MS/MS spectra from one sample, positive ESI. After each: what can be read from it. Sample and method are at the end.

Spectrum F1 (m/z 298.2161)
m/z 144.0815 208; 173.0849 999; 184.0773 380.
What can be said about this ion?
The ion is C20H28NO+. This scan alone may not settle the call. Observed at 757 s.

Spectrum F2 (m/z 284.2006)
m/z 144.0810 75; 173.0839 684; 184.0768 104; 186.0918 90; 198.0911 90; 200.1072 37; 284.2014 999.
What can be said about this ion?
Tentatively 3-methyl-2-[(E)-non-2-enyl]-1H-quinolin-4-one, CCCCCCC=CCc1[nH]c2ccccc2c(=O)c1C (C19H25NO, [M+H]+). Class: Quinolines and derivatives. Estimated probability 0.61. Observed at 779 s.
Ranked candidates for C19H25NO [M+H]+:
3-methyl-2-[(E)-non-2-enyl]-1H-quinolin-4-one, CCCCCCC=CCc1[nH]c2ccccc2c(=O)c1C, p=0.61
2-methyl-3-[(Z)-non-2-enyl]-1H-quinolin-4-one, CCCCCCC=CCc1c(C)[nH]c2ccccc2c1=O, p=0.06
not listed, p=0.33
Annotated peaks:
144.0810 = C10H10N+
173.0839 = C11H11NO+•
186.0918 = C12H12NO+
198.0911 = C13H12NO+
200.1072 = C13H14NO+
284.2014 = C19H26NO+ precursor

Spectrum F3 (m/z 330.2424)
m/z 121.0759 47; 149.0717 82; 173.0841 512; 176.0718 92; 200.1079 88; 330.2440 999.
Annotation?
Likely formula C21H31NO2 ([M+H]+, ion C21H32NO2+). Estimated probability 0.73. Observed at 783 s.
Ranked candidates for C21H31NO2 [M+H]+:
1-hydroxy-3-methyl-2-undecylquinolin-4-one, CCCCCCCCCCCc1c(C)c(=O)c2ccccc2n1O, p=0.18
2-dodecyl-1-hydroxyquinolin-4-one, CCCCCCCCCCCCc1cc(=O)c2ccccc2n1O, p=0.04
not listed, p=0.78
Annotated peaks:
173.0841 = C11H11NO+•
200.1079 = C13H14NO+
330.2440 = C21H32NO2+ precursor

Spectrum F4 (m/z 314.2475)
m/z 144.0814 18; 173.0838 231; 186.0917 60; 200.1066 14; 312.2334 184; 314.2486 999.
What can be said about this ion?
[M+H]+ of C21H31NO; probably 3-methyl-2-undecyl-1H-quinolin-4-one, CCCCCCCCCCCc1[nH]c2ccccc2c(=O)c1C or a near isomer. Class: Quinolines and derivatives. Estimated probability 0.70. Observed at 786 s.
Ranked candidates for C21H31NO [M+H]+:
3-methyl-2-undecyl-1H-quinolin-4-one, CCCCCCCCCCCc1[nH]c2ccccc2c(=O)c1C, p=0.70
not listed, p=0.30
Annotated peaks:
144.0814 = C10H10N+
173.0838 = C11H11NO+•
186.0917 = C12H12NO+
200.1066 = C13H14NO+
314.2486 = C21H32NO+ precursor

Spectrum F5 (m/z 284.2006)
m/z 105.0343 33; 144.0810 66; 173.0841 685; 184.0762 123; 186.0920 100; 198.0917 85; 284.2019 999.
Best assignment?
Tentatively 3-methyl-2-[(E)-non-2-enyl]-1H-quinolin-4-one, CCCCCCC=CCc1[nH]c2ccccc2c(=O)c1C (C19H25NO, [M+H]+). Class: Quinolines and derivatives. Estimated probability 0.60. Observed at 826 s.
Ranked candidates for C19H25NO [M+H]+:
3-methyl-2-[(E)-non-2-enyl]-1H-quinolin-4-one, CCCCCCC=CCc1[nH]c2ccccc2c(=O)c1C, p=0.60
2-methyl-3-[(Z)-non-2-enyl]-1H-quinolin-4-one, CCCCCCC=CCc1c(C)[nH]c2ccccc2c1=O, p=0.06
not listed, p=0.34
Annotated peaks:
105.0343 = C7H5O+
144.0810 = C10H10N+
173.0841 = C11H11NO+•
184.0762 = C12H10NO+
186.0920 = C12H12NO+
198.0917 = C13H12NO+
284.2019 = C19H26NO+ precursor

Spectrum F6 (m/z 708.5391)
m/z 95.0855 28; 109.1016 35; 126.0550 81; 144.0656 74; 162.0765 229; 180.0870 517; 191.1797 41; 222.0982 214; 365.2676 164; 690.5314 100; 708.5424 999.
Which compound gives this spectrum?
Tentatively Bacteriohopanetetrol carbapseudopentose ether, CC(CCC(O)C(O)C(O)COC1C(N)C(O)C(O)C1(O)CO)C1CCC2(C)C1CCC1(C)C2CCC2C3(C)CCCC(C)(C)C3CCC21C (C41H73NO8, [M+H]+). Class: Prenol lipids. Estimated probability 0.65. Observed at 851 s.
Ranked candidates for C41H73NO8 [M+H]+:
Bacteriohopanetetrol carbapseudopentose ether, CC(CCC(O)C(O)C(O)COC1C(N)C(O)C(O)C1(O)CO)C1CCC2(C)C1CCC1(C)C2CCC2C3(C)CCCC(C)(C)C3CCC21C, p=0.65
Bacteriohopanetetrol glucosamine, CC(CCC(O)C(O)C(O)COC1OC(CO)C(O)C(O)C1N)C1CCC2(C)C1CCC1(C)C2CCC2C3(C)CCCC(C)(C)C3CCC21C, p=0.04
not listed, p=0.31
Annotated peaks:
95.0855 = C7H11+
109.1016 = C8H13+
126.0550 = C6H8NO2+
144.0656 = C6H10NO3+
162.0765 = C6H12NO4+
180.0870 = C6H14NO5+
191.1797 = C14H23+
222.0982 = C8H16NO6+
365.2676 = C22H37O4+
690.5314 = C41H72NO7+
708.5424 = C41H74NO8+ precursor

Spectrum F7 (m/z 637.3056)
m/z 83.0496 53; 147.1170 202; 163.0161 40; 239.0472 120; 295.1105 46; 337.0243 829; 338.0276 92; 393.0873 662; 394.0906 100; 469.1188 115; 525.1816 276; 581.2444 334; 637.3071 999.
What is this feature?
Ion formula probably C33H51O8P2+. Estimated probability 0.58. Observed at 943 s.
Ranked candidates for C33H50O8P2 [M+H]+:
CC(C)(C)c1ccc(OP2(=O)OCC3(CO2)COP(=O)(Oc2ccc(C(C)(C)C)cc2C(C)(C)C)OC3)c(C(C)(C)C)c1, p=0.47
not listed, p=0.53
Annotated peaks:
83.0496 = C5H7O+
147.1170 = C11H15+
163.0161 = C5H8O4P+
239.0472 = C11H12O4P+
337.0243 = C11H15O8P2+
393.0873 = C15H23O8P2+
469.1188 = C21H27O8P2+
525.1816 = C25H35O8P2+
581.2444 = C29H43O8P2+
637.3071 = C33H51O8P2+ precursor

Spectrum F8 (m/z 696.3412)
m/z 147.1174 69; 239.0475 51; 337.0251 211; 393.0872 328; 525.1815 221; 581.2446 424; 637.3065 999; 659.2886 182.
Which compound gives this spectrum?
Candidate ion formulas, none certain: C35H56NO9P2+ (90% of fragment height). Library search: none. Observed at 944 s.

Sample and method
Species: Burkholderia thailandensis
Instrument: impact II
Preparation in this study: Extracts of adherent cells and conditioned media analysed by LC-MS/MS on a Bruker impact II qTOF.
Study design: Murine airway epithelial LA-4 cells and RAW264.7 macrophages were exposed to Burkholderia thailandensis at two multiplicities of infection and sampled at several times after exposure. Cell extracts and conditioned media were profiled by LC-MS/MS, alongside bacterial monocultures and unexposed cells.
Material: bacterial culture extract
Strain: E264
Project: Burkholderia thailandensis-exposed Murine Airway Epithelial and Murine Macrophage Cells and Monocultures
